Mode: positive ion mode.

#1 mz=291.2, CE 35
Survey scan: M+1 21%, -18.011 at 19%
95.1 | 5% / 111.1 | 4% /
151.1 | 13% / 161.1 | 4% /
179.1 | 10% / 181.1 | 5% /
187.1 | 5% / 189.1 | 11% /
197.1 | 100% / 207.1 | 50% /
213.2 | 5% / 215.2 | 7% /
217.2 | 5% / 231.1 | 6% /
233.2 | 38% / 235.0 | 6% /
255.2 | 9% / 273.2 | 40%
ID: Best ion formula, uncertain: C18H27O3+. The call may need more than this one scan. tR 35.8 min.

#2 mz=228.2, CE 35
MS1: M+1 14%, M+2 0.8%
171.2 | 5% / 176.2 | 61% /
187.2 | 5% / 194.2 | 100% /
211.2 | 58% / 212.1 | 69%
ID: Best ion formula, uncertain: C13H26NO2+. A better scan would help confirm this. tR 35.8 min.

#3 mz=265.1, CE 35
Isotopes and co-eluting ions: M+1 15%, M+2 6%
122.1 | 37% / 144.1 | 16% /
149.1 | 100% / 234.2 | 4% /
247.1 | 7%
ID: Tentatively Thiamine, Cc1ncc(C[n+]2csc(CCO)c2C)c(N)n1 (C12H17N4OS, [M]+). The call may need more than this one scan. Confidence 0.52. tR 35.8 min.
Structure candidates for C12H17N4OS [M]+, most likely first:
- Thiamine, Cc1ncc(C[n+]2csc(CCO)c2C)c(N)n1, p=52%
- not listed, p=48%

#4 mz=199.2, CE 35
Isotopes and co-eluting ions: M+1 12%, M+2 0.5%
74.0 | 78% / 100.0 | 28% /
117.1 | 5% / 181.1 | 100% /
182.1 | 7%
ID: Best ion formula, uncertain: C11H23N2O+. The call may need more than this one scan. tR 35.8 min.

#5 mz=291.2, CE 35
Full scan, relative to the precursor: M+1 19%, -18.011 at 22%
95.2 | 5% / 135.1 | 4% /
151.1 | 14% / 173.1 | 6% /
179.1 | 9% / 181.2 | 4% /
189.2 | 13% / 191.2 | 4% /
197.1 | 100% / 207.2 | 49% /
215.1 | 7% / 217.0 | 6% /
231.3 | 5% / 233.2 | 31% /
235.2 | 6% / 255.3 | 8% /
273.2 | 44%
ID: Best ion formula, uncertain: C18H27O3+. The call may need more than this one scan. tR 35.8 min.

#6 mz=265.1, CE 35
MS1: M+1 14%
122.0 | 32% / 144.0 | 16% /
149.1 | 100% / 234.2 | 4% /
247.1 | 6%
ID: Tentatively Thiamine, Cc1ncc(C[n+]2csc(CCO)c2C)c(N)n1 (C12H17N4OS, [M]+). The call may need more than this one scan. Confidence 0.52. tR 35.8 min.
Structure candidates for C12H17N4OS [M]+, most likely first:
- Thiamine, Cc1ncc(C[n+]2csc(CCO)c2C)c(N)n1, p=52%
- not listed, p=48%

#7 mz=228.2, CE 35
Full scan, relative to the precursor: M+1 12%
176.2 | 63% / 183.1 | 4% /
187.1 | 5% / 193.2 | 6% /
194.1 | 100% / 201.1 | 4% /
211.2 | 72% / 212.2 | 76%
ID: Best ion formula, uncertain: C13H26NO2+. A better scan would help confirm this. tR 35.9 min.

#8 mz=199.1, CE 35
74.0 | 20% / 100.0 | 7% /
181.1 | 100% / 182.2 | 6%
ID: Best ion formula, uncertain: C11H19O3+. The call may need more than this one scan. The spectrum may be mixed. tR 35.9 min.

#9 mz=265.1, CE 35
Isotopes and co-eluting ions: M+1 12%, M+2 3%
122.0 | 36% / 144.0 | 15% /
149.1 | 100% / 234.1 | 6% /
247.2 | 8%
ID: Best ion formula, uncertain: C12H17N4OS+. The call may need more than this one scan. tR 35.9 min.

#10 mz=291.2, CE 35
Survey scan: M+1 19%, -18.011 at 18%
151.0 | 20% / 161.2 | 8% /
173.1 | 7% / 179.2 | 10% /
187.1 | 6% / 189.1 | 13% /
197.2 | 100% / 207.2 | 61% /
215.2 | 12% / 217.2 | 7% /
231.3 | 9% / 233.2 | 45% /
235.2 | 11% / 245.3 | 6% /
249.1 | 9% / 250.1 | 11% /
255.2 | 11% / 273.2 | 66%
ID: Best ion formula, uncertain: C18H27O3+. The call may need more than this one scan. tR 35.9 min.

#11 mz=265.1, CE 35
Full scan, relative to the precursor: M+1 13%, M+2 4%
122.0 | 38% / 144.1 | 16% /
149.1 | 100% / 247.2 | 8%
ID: Tentatively Thiamine, Cc1ncc(C[n+]2csc(CCO)c2C)c(N)n1 (C12H17N4OS, [M]+). The call may need more than this one scan. Confidence 0.52. tR 36.0 min.
Structure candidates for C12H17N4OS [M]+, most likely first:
- Thiamine, Cc1ncc(C[n+]2csc(CCO)c2C)c(N)n1, p=52%
- not listed, p=48%

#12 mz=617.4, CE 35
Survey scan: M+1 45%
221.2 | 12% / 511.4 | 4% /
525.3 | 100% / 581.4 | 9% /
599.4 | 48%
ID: Best ion formula, uncertain: C40H57O5+. The call may need more than this one scan. tR 36.0 min.

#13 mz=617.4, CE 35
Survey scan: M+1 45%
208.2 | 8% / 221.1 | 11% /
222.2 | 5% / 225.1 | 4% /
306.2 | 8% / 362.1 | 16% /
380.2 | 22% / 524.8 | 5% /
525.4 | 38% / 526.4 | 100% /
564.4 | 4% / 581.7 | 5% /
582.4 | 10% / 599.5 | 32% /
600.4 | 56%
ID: Best ion formula, uncertain: C40H57O5+. The call may need more than this one scan. tR 36.0 min.

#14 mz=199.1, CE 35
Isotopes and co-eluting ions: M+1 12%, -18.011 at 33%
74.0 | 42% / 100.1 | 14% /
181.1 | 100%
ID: Best ion formula, uncertain: C11H19O3+. The call may need more than this one scan. tR 36.1 min.

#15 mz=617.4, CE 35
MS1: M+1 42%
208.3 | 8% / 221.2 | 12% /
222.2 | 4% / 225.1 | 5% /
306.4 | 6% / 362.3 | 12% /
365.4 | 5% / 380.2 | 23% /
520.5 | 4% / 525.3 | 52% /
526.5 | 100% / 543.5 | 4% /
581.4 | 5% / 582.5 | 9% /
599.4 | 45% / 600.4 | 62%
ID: Best ion formula, uncertain: C40H57O5+. The call may need more than this one scan. tR 36.1 min.

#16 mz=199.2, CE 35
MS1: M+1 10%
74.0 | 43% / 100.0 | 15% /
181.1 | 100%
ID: Best ion formula, uncertain: C11H23N2O+. The call may need more than this one scan. tR 36.1 min.

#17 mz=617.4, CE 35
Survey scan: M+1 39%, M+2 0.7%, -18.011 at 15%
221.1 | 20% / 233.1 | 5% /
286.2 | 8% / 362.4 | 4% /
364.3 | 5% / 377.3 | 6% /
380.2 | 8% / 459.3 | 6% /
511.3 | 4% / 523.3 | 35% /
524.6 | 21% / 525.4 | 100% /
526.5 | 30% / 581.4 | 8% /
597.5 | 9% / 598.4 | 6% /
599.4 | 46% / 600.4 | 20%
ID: Best ion formula, uncertain: C40H57O5+. The call may need more than this one scan. Confidence 0.56. tR 36.1 min.
Structure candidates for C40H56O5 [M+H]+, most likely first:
- Fucoxanthinol, CC(C=C=C1C(C)(C)CC(O)CC1(C)O)=CC=CC(C)=CC=CC=C(C)C=CC=C(C)C(=O)CC12OC1(C)CC(O)CC2(C)C, p=16%
- CC(C=CC=C(C#CC1C(C)=CC(O)CC1(C)C)CO)=CC=CC=C(C)C=CC=C(C)C(=O)CC1C(C)(C)CC(O)CC1(C)O, p=6%
- Allenicmytiloxanthin, CC(C=C=C1C(C)(C)CC(O)CC1(C)O)=CC=CC(C)=CC=CC=C(C)C=CC=C(C)C(O)=CC(=O)C1(C)CC(O)CC1(C)C, p=3%
- not listed, p=75%

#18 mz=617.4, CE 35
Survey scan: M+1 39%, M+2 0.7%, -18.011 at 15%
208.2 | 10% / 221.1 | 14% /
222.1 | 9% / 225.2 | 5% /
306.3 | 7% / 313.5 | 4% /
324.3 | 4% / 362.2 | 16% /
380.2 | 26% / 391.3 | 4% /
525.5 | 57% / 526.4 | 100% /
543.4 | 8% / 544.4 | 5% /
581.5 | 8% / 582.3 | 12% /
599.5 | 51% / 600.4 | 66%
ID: Best ion formula, uncertain: C40H57O5+. The call may need more than this one scan. tR 36.2 min.

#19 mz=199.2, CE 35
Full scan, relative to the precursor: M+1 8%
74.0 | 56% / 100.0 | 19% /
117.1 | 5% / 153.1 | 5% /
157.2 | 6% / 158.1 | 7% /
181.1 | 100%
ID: Best ion formula, uncertain: C11H23N2O+. The call may need more than this one scan. tR 36.2 min.

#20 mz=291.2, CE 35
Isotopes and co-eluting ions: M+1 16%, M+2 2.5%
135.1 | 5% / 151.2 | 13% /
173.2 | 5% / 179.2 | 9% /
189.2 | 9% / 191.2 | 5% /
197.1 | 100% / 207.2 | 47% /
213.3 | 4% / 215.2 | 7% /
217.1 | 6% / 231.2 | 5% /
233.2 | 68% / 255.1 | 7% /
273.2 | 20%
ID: Best ion formula, uncertain: C18H27O3+. The call may need more than this one scan. tR 36.2 min.

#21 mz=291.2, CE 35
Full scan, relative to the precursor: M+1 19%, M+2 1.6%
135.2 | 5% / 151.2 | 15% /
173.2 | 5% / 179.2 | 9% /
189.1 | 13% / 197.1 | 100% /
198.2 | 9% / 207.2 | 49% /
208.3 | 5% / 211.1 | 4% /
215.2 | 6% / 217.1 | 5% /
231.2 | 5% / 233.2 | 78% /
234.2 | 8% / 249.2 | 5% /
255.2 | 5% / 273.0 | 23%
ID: Best ion formula, uncertain: C18H27O3+. The call may need more than this one scan. tR 36.2 min.

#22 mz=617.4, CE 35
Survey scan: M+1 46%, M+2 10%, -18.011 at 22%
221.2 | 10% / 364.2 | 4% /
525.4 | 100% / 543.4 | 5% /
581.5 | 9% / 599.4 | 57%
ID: Best ion formula, uncertain: C40H57O5+. The call may need more than this one scan. Confidence 0.64. tR 36.2 min.
Structure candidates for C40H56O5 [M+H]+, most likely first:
- Fucoxanthinol, CC(C=C=C1C(C)(C)CC(O)CC1(C)O)=CC=CC(C)=CC=CC=C(C)C=CC=C(C)C(=O)CC12OC1(C)CC(O)CC2(C)C, p=16%
- CC(C=CC=C(C#CC1C(C)=CC(O)CC1(C)C)CO)=CC=CC=C(C)C=CC=C(C)C(=O)CC1C(C)(C)CC(O)CC1(C)O, p=6%
- Allenicmytiloxanthin, CC(C=C=C1C(C)(C)CC(O)CC1(C)O)=CC=CC(C)=CC=CC=C(C)C=CC=C(C)C(O)=CC(=O)C1(C)CC(O)CC1(C)C, p=3%
- not listed, p=75%

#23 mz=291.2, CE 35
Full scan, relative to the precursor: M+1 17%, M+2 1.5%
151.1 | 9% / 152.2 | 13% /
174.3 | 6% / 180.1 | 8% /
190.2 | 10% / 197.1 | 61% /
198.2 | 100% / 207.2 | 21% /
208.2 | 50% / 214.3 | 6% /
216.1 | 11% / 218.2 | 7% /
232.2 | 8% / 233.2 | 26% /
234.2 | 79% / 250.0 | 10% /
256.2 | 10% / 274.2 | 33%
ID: Best ion formula, uncertain: C18H27O3+. The call may need more than this one scan. tR 36.3 min.

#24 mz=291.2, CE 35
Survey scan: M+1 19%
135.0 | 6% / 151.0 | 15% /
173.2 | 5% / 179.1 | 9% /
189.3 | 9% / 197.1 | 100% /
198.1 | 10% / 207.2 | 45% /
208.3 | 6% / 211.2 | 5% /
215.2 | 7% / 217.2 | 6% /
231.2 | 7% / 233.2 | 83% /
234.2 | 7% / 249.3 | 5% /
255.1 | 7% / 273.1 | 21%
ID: Best ion formula, uncertain: C18H27O3+. The call may need more than this one scan. tR 36.3 min.

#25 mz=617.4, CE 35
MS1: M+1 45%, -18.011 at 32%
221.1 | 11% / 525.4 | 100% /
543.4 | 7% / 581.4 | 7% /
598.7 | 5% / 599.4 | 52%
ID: Best ion formula, uncertain: C40H57O5+. The call may need more than this one scan. tR 36.3 min.

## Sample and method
Listed for the study as a whole: Physcomitrium patens, blank sample
Mass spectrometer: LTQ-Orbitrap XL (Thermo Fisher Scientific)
Run details: tissue: gametophore; organism: Physcomitrium patens; strain: Gransden; treatment: 15N treatment
Dataset: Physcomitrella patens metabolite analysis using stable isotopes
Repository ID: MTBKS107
